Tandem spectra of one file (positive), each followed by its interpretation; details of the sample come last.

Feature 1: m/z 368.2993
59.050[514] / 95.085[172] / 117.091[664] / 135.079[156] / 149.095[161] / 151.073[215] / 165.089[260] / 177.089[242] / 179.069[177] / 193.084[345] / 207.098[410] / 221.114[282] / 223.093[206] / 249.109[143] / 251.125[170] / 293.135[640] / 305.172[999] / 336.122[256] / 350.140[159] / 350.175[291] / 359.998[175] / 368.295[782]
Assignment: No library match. No formula scored well. By mass alone: 117.091 C6H13O2+, 95.085 C7H11+. tR 475 s.

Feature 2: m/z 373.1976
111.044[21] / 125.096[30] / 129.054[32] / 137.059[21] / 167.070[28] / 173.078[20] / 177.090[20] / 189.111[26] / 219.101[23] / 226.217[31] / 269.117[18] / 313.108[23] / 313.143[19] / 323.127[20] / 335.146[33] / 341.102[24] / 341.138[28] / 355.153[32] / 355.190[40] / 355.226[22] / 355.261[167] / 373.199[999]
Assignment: Best ion formula, uncertain: C20H30NaO5+. tR 460 s.

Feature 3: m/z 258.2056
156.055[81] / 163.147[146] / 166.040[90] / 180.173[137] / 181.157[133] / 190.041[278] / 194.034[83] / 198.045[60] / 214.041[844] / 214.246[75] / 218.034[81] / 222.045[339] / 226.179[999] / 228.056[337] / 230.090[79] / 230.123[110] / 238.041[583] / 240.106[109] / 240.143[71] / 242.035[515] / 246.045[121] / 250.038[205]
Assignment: Ion formula C14H28NO3+; adduct and structure open. This scan alone may not settle the call. tR 477 s.

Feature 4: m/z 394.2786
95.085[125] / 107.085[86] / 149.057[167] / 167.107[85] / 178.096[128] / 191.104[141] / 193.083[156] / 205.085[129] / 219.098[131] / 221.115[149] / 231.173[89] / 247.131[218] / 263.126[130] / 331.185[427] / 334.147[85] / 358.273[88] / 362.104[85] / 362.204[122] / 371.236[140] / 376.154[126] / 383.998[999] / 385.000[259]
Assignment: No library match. No formula scored well. By mass alone: 107.085 C8H11+, 95.085 C7H11+. tR 492 s.

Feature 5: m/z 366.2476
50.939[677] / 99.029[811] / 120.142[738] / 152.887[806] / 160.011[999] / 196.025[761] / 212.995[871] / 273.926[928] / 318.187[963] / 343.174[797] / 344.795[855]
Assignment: Ion formula C17H36NO7+; adduct and structure open. This scan alone may not settle the call. tR 491 s.

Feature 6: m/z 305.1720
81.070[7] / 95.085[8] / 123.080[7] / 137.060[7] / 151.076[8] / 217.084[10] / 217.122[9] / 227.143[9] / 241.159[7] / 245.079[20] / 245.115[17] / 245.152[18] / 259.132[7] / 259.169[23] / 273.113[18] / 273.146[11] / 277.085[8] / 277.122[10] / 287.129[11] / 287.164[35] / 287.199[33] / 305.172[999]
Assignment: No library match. No formula scored well. Neutral losses: CH4O to 273.146. By mass alone: 123.080 C8H11O+, 95.085 C7H11+, 81.070 C6H9+. tR 449 s.

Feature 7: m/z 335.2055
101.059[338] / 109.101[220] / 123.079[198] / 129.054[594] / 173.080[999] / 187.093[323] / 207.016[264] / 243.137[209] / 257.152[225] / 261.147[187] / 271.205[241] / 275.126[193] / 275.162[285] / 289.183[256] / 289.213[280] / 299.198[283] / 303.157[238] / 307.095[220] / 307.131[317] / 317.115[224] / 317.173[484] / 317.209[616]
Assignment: C16H31O7+; most likely C16H30O7 as [M+H]+. No structure assigned. tR 463 s.

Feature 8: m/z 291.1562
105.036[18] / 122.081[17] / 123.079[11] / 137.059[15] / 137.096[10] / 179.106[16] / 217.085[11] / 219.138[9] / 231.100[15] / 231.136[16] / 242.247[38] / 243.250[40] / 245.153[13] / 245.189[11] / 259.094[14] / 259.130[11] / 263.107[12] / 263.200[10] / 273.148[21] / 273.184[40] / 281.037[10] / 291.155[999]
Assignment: Best ion formula, uncertain: C15H24NaO4+. Possibly formed in the source. tR 452 s.

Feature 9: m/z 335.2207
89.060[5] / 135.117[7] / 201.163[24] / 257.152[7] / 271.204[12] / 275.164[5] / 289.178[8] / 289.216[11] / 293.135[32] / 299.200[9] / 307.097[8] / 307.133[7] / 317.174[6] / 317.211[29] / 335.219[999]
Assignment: C20H31O4+; most likely C20H30O4 as [M+H]+. No structure assigned. tR 501 s.
Fragment ions: 135.117 C10H15+; 201.163 C15H21+ loss of C5H10O4; 257.152 C17H21O2+ loss of C3H10O2; 275.164 C17H23O3+ loss of C3H8O; 289.178 C18H25O3+ loss of C2H6O; 289.216 C19H29O2+ loss of CH2O2; 299.200 C20H27O2+ loss of 2 H2O; 317.211 C20H29O3+ loss of H2O; 335.219 C20H31O4+ precursor

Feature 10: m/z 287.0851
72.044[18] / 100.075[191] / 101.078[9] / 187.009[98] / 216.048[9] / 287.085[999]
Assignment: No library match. No formula scored well. By mass alone: 100.075 C5H10NO+, 72.044 C3H6NO+. tR 461 s.

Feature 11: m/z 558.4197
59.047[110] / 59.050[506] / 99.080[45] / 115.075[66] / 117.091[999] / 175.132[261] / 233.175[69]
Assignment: Likely PPG (9), CC(O)COC(C)COC(C)COC(C)COC(C)COC(C)COC(C)COC(C)COC(C)CO (C27H56O10, [M+NH4]+). tR 466 s.
Chance of each structure for C27H56O10 [M+NH4]+: PPG (9), CC(O)COC(C)COC(C)COC(C)COC(C)COC(C)COC(C)COC(C)COC(C)CO: 0.70; not listed: 0.30
Fragment ions: 59.050 C3H7O+; 99.080 C6H11O+; 115.075 C6H11O2+; 117.091 C6H13O2+; 175.132 C9H19O3+; 233.175 C12H25O4+

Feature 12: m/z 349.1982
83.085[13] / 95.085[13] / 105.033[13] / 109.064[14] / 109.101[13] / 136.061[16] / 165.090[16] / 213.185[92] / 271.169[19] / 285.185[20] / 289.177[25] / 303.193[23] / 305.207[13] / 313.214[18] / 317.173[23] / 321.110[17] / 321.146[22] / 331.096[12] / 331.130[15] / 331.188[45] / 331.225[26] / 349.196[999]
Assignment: Best ion formula, uncertain: C18H30NaO5+. Another ion of the same compound would help confirm this. tR 487 s.
Fragment ions: 83.085 C6H11+; 95.085 C7H11+; 105.033 C7H5O+; 109.064 C7H9O+; 109.101 C8H13+; 165.090 C10H13O2+ loss of C8H17NaO3; 213.185 C13H25O2+ loss of C5H5NaO3; 271.169 C18H23O2+ loss of H7NaO3; 289.177 C16H26NaO3+ loss of C2H4O2; 303.193 C17H28NaO3+ loss of CH2O2; 305.207 C17H30NaO3+ loss of CO2; 349.196 C18H30NaO5+ precursor

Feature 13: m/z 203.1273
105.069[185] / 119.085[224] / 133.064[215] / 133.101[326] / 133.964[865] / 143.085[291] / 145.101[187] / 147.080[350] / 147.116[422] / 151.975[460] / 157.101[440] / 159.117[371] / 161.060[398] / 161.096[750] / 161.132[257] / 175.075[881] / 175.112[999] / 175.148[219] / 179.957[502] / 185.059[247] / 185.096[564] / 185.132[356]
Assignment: Best ion formula, uncertain: C10H19O4+. Possibly formed in the source. tR 483 s.

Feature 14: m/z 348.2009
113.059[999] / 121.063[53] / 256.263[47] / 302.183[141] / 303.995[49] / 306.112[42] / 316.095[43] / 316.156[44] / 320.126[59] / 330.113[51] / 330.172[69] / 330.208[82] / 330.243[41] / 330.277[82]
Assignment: Best ion formula, uncertain: C16H30NO7+. This scan alone may not settle the call. tR 458 s.
Fragment ions: 113.059 C6H9O2+

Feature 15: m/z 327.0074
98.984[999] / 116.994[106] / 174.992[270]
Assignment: Best ion formula, uncertain: C9H19Cl3O4P+. Likely class: Organic phosphoric acids and derivatives. tR 488 s.
Chance of each structure for C9H18Cl3O4P [M+H]+: Tris(1-chloro-2-propyl)phosphate, CC(CCl)OP(=O)(OC(C)CCl)OC(C)CCl: 0.30; Tris(2-chloropropyl) phosphate, CC(Cl)COP(=O)(OCC(C)Cl)OCC(C)Cl: 0.04; not listed: 0.66

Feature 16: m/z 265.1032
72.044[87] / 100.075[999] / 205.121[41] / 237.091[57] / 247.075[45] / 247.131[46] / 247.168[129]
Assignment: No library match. Formula candidates: C10H21N2O2S2+ 0.10. By mass alone: 100.075 C5H10NO+, 72.044 C3H6NO+. tR 463 s.

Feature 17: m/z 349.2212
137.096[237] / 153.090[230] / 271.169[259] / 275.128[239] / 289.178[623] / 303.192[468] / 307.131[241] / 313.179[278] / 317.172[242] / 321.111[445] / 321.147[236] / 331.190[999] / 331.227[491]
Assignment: Best ion formula, uncertain: C17H33O7+. Another ion of the same compound would help confirm this. tR 492 s.

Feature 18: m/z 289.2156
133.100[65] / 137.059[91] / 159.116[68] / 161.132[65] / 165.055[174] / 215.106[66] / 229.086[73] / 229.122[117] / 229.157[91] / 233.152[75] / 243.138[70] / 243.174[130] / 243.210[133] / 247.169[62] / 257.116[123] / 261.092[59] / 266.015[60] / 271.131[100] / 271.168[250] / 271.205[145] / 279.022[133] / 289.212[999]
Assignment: Best ion formula, uncertain: C19H29O2+. tR 496 s.

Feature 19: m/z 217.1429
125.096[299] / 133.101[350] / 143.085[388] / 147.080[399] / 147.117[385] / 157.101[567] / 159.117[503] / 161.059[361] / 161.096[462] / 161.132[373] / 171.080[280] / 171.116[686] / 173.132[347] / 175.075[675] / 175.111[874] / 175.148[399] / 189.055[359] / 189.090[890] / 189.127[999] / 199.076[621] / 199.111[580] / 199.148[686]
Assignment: C11H21O4+; most likely C11H20O4 as [M+H]+. No structure assigned. tR 484 s.

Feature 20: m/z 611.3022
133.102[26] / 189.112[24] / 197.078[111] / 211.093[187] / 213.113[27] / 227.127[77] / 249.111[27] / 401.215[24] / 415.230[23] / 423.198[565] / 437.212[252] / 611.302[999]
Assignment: Best ion formula, uncertain: C29H48NaO12+. tR 494 s.
Fragment ions: 189.112 C9H17O4+; 197.078 C8H14NaO4+; 211.093 C9H16NaO4+; 227.127 C12H19O4+; 249.111 C14H17O4+; 401.215 C20H33O8+; 415.230 C21H35O8+ loss of C8H13NaO4; 423.198 C20H32NaO8+ loss of C9H16O4; 437.212 C21H34NaO8+ loss of C8H14O4; 611.302 C29H48NaO12+ precursor

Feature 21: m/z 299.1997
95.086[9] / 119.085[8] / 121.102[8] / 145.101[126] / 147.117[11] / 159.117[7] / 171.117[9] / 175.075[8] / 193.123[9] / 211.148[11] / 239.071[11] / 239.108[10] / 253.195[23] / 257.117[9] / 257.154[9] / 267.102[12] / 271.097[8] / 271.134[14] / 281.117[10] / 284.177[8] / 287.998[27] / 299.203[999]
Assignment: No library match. Formula candidates: C20H27O2+ 0.78. Under C20H27O2+: peaks explained: 253.195 C19H25+, 211.148 C16H19+, 175.075 C11H11O2+, 171.117 C13H15+, 159.117 C12H15+, 147.117 C11H15+, 145.101 C11H13+, 119.085 C9H11+, 95.086 C7H11+. Neutral losses: CH2O2 to 253.195. tR 490 s.

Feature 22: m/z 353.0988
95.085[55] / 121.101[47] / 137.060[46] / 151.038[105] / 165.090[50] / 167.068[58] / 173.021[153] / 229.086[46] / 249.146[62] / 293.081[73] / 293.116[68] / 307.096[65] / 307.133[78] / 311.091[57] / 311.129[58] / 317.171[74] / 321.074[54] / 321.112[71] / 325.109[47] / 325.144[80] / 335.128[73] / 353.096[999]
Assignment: Best ion formula, uncertain: C18H18NaO6+. tR 453 s.

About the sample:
Source given for the study: environmental samples
Acquired on: LTQ Orbitrap Elite
Sample metadata: material: sea spray aerosol on filter
Data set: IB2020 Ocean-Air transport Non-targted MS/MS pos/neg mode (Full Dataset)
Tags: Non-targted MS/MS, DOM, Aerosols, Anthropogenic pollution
